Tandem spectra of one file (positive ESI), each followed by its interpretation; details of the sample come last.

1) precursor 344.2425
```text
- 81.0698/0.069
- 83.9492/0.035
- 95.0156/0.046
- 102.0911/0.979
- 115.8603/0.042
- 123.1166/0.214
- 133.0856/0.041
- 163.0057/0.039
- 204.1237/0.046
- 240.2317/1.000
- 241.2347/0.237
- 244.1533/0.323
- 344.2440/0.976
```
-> Ion formula probably C18H34NO5+. Estimated probability 0.82. tR 5.2 min.

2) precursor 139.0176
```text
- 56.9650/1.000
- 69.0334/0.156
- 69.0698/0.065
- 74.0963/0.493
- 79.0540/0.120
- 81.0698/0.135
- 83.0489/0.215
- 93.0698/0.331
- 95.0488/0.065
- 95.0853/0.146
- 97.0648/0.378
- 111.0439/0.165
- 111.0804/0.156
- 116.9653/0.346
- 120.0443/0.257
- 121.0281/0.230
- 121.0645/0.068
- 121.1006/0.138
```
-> Probably not a sample metabolite as such: calcium adduct ion, CaC4H7N2O+. This scan alone may not settle the call. Estimated probability 0.77. tR 5.2 min.

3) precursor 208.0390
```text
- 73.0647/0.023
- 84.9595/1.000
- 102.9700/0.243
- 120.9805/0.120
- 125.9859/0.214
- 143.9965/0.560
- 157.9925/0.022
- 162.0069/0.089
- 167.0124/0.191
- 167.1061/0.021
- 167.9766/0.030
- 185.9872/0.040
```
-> Probably not a sample metabolite as such: calcium adduct ion, CaC7H10N3O2+. Estimated probability 0.63. tR 5.2 min.

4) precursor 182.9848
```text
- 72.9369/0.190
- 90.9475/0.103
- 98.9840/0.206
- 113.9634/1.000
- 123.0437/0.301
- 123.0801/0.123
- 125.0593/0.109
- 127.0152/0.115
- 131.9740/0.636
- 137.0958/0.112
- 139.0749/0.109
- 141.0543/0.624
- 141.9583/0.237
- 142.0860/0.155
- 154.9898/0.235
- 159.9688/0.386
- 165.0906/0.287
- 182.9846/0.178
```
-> Probably not a sample metabolite as such: iron adduct ion, FeC5H7N2O2+. Estimated probability 0.65. tR 5.2 min.

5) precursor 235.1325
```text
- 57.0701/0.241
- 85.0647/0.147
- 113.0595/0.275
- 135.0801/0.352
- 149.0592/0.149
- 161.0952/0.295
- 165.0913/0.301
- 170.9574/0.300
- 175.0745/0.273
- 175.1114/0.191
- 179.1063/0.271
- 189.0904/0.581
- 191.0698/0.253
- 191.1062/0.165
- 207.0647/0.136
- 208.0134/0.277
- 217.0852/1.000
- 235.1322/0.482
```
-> Precursor loses C2H6O to 189.0904, C2H4O2 to 175.1114. Fragments: 189.0904 C12H13O2+, 175.0745 C11H11O2+, 165.0913 C10H13O2+, 161.0952 C11H13O+, 135.0801 C9H11O+, 113.0595 C6H9O2+. C14H19O3+; most likely C14H18O3 as [M+H]+. No structure assigned. Estimated probability 0.77. tR 5.2 min.

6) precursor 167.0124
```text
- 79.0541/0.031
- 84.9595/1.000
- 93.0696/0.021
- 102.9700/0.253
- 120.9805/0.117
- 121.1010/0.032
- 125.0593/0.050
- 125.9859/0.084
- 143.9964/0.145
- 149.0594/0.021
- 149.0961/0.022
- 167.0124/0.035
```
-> Likely inorganic or metal-containing ion. Estimated probability 0.80. tR 5.2 min.

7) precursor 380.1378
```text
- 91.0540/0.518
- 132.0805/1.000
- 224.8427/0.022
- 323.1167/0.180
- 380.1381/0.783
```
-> [M+H]+ of C24H17N3O2, probably Benzomalvin B, CN1C(=O)c2ccccc2-n2c(nc3ccccc3c2=O)C1=Cc1ccccc1. Likely class: Pyrimidodiazepines. Estimated probability 0.73. tR 5.2 min.
Structure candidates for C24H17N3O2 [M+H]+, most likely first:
- Benzomalvin B, CN1C(=O)c2ccccc2-n2c(nc3ccccc3c2=O)C1=Cc1ccccc1, p=0.73
- other, p=0.27

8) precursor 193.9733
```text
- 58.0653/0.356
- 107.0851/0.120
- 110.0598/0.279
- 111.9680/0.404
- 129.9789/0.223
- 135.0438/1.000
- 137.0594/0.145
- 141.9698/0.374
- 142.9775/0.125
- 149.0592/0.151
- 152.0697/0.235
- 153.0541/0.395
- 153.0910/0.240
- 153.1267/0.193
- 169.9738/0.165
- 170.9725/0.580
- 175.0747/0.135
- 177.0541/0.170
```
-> No formula scored well. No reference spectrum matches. tR 5.2 min.

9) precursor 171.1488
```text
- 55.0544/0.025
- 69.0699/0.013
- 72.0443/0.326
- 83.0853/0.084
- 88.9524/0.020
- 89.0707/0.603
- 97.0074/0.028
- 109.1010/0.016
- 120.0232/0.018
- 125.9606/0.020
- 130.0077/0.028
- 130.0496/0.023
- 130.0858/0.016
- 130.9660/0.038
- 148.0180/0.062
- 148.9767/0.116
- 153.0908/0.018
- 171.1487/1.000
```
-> Fragments: 89.0707 C3H9N2O+, 72.0443 C3H6NO+. C9H19N2O+; most likely C9H18N2O as [M+H]+. No structure assigned. Estimated probability 0.87. tR 5.2 min.
Structure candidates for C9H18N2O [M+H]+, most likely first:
- 3-Cyclohexyl-1,1-dimethylurea, CN(C)C(=O)NC1CCCCC1, p=0.49
- other, p=0.51

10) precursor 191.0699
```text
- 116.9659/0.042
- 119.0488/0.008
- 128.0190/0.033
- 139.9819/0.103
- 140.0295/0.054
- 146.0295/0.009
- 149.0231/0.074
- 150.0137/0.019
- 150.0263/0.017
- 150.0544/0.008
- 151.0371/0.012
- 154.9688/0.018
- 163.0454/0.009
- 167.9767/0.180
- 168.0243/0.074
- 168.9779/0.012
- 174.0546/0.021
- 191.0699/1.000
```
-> Precursor loses C3H6 to 149.0231. The ion is C11H11O3+. This scan alone may not settle the call. tR 5.3 min.

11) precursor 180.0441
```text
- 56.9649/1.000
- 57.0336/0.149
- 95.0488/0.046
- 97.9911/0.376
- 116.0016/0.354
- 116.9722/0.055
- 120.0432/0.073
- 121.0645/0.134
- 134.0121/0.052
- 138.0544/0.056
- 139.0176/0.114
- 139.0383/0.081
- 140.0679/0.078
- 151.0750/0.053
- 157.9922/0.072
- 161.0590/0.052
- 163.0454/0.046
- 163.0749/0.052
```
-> Probably not a sample metabolite as such: calcium adduct ion, CaC6H10N3O+. This scan alone may not settle the call. Estimated probability 0.88. tR 5.3 min.

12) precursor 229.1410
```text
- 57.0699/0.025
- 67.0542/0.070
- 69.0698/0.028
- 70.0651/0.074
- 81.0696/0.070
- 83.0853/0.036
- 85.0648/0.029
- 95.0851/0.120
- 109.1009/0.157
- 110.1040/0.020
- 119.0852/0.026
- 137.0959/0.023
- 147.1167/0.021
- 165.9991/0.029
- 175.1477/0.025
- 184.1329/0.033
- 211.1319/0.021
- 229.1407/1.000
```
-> Small ions: 70.0651 C4H8N+, 57.0699 C4H9+. Possible markers: 70.0651 (proline immonium). No formula scored well. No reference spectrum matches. tR 5.3 min.

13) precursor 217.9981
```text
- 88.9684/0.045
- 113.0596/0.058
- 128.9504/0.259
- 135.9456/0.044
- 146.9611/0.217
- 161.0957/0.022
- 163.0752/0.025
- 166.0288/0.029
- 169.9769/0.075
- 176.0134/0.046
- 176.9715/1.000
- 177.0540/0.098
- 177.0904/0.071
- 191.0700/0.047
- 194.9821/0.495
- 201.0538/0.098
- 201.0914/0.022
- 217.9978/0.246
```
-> Likely inorganic or metal-containing ion. Estimated probability 0.80. tR 5.3 min.

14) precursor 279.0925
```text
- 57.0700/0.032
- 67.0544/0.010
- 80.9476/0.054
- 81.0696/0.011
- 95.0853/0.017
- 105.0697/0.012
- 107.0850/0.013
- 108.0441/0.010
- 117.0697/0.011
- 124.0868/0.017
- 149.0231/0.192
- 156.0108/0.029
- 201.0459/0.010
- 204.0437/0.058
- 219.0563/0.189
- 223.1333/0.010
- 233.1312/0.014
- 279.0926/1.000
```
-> The ion is C18H16OP+. tR 5.3 min.

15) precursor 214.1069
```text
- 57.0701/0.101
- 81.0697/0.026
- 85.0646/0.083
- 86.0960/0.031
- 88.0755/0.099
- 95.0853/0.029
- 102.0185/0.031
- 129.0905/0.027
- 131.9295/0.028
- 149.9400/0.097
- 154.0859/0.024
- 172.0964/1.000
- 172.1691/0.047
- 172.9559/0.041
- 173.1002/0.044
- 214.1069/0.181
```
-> Precursor loses C2H2O to 172.0964. Fragments: 172.0964 C8H14NO3+, 88.0755 C4H10NO+, 57.0701 C4H9+. C10H16NO4+; most likely C10H15NO4 as [M+H]+. No structure assigned. Estimated probability 0.86. tR 5.3 min.

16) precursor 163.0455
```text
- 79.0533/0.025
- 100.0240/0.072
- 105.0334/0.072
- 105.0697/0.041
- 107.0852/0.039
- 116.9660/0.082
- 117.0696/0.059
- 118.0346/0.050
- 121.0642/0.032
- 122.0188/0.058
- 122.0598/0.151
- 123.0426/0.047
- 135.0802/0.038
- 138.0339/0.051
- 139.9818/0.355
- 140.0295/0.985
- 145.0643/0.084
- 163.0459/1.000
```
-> Small ions: 117.0696 C9H9+. No formula scored well. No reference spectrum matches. tR 5.3 min.

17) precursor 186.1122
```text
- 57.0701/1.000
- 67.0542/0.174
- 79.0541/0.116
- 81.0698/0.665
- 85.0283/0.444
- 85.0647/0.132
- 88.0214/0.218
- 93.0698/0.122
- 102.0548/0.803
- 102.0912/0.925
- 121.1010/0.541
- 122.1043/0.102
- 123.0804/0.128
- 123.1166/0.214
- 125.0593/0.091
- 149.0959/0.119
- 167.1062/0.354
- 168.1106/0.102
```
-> Precursor loses C5H7NO3 to 57.0701. C9H16NO3+; most likely C9H15NO3 as [M+H]+. No structure assigned. Estimated probability 0.82. tR 5.3 min.
Structure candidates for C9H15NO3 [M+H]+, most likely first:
- CC(=O)CC(=O)NC(=O)CC(C)C (in silico), p=0.07
- 2-methyl-N-(3-oxobutanoyl)butanamide, CCC(C)C(=O)NC(=O)CC(C)=O, p=0.06
- N-(3-oxobutanoyl)pentanamide, CCCCC(=O)NC(=O)CC(C)=O, p=0.04
- other, p=0.83

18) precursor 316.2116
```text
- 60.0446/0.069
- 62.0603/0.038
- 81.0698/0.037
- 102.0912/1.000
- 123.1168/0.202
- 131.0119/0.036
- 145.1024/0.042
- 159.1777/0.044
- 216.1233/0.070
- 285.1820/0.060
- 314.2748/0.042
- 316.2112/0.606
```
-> Fragments: 216.1233 C10H18NO4+, 123.1168 C9H15+, 102.0912 C5H12NO+. C16H30NO5+; most likely C16H29NO5 as [M+H]+. No structure assigned. Estimated probability 0.87. tR 5.3 min.
Structure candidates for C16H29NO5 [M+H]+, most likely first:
- COC(=O)CCC(=O)OCCN1C(C)(C)CC(O)CC1(C)C, p=0.11
- CC1(C)CC(OC(=O)CCCC(=O)O)CC(C)(C)N1CCO (in silico), p=0.03
- COC(=O)CCC(=O)OC1CC(C)(C)N(CCO)C(C)(C)C1 (in silico), p=0.03
- other, p=0.83

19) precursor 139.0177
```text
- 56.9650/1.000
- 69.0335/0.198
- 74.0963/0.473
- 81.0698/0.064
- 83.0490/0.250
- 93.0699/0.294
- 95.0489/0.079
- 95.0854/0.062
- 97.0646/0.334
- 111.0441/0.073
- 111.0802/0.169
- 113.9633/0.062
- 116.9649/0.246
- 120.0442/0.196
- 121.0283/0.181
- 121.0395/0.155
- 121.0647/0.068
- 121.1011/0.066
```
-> Probably not a sample metabolite as such: calcium adduct ion, CaC4H7N2O+. This scan alone may not settle the call. Estimated probability 0.77. tR 5.3 min.

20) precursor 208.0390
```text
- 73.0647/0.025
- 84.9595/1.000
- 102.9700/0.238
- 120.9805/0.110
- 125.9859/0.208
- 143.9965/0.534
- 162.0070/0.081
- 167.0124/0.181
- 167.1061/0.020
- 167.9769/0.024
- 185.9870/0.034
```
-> Probably not a sample metabolite as such: calcium adduct ion, CaC7H10N3O2+. Estimated probability 0.63. tR 5.3 min.

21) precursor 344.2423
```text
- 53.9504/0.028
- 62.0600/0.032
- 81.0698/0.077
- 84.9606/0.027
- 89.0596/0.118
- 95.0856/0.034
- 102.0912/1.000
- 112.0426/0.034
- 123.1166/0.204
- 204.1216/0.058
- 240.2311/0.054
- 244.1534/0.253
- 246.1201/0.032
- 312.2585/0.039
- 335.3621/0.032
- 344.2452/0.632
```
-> Ranked ion formulas (unconfirmed): C18H34NO5+ (score 0.83, explains 71%). Top candidate: [M+H]+ of C18H33NO5. Assuming C18H34NO5+: fragments: 244.1534 C12H22NO4+, 240.2311 C15H30NO+, 123.1166 C9H15+, 102.0912 C5H12NO+, 81.0698 C6H9+. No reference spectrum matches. tR 5.4 min.

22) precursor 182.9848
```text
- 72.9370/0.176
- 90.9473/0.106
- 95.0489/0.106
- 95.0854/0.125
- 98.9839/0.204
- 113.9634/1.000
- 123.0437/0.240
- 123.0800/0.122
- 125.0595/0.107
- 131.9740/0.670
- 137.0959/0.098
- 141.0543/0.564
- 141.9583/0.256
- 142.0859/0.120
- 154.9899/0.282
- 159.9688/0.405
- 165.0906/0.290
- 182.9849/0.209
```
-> Probably not a sample metabolite as such: iron adduct ion, FeC5H7N2O2+. Estimated probability 0.65. tR 5.4 min.

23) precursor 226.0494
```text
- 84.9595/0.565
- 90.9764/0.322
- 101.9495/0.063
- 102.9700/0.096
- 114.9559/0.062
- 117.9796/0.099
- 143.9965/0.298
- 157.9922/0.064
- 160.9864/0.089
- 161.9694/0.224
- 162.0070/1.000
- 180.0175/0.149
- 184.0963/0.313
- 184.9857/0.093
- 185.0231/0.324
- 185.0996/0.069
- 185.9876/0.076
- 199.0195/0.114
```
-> No formula scored well. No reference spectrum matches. tR 5.4 min.

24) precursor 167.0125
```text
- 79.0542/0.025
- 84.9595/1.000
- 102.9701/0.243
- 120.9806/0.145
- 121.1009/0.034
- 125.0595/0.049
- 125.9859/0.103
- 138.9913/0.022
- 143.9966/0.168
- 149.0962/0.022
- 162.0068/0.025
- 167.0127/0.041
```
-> Likely inorganic or metal-containing ion. Estimated probability 0.80. tR 5.4 min.

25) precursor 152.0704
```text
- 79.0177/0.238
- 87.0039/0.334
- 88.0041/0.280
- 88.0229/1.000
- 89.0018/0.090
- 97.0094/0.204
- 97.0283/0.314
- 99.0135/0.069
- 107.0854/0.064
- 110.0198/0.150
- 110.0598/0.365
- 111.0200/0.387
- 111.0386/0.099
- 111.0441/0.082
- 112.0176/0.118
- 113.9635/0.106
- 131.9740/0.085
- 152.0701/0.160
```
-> Precursor loses C2H2O to 110.0598. C8H10NO2+; most likely C8H9NO2 as [M+H]+. No structure assigned. Some main peaks are unassigned, so the spectrum may be mixed. tR 5.4 min.

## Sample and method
Instrument: Q Exactive
Run type: pooled QC
Method: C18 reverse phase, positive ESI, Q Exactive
Study: Chemical and Genetic Fungal Diversity
Keywords: LCMS, ALTERNARIA
Accession: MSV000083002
